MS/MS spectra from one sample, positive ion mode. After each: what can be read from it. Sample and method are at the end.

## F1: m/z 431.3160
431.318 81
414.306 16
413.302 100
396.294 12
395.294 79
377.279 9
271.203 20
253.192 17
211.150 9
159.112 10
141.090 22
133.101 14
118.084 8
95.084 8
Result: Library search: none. Formula: undetermined. Losses from the precursor: 2 H2O to 395.294. By mass alone: 159.112 C7H15N2O2+, 133.101 C10H13+, 95.084 C7H11+. tR 4.1 min.

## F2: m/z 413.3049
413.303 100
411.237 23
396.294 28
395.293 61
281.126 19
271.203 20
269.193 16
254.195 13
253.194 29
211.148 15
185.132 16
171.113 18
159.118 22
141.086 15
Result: Best ion formula, uncertain: C27H41O3+. tR 4.2 min.

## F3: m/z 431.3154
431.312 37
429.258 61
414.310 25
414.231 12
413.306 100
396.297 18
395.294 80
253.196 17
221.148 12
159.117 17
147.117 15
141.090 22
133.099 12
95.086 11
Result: Composition C27H43O4+; not identified further. tR 4.2 min.

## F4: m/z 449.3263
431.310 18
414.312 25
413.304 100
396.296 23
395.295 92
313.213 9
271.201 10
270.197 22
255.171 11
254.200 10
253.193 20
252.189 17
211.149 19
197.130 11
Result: Composition C27H45O5+; not identified further. This scan alone may not settle the call. tR 4.2 min.

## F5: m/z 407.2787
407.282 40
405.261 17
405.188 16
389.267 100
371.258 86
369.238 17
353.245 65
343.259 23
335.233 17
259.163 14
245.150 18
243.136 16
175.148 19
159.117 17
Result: Best ion formula, uncertain: C24H39O5+. tR 4.2 min.

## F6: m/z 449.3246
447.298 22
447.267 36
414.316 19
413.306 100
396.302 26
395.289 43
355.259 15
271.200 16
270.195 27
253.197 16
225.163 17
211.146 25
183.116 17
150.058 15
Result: Composition C27H45O5+; not identified further. tR 4.2 min.

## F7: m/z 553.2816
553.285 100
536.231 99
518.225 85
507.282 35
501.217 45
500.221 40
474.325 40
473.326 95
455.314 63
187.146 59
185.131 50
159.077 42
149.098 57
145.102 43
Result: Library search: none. Formula: undetermined. Losses from the precursor: SO3 to 473.326. tR 4.2 min.

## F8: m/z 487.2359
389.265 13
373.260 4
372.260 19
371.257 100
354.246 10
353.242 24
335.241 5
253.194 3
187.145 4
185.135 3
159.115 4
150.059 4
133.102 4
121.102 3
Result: Best ion formula, uncertain: C24H39O8S+. This scan alone may not settle the call. Much of the strong signal is not assigned to this ion. tR 4.3 min.

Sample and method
Species: Mus musculus
MS platform: maXis
Material: feces
Treatment: control with PIC
Title: CalTech murine model autism study
MassIVE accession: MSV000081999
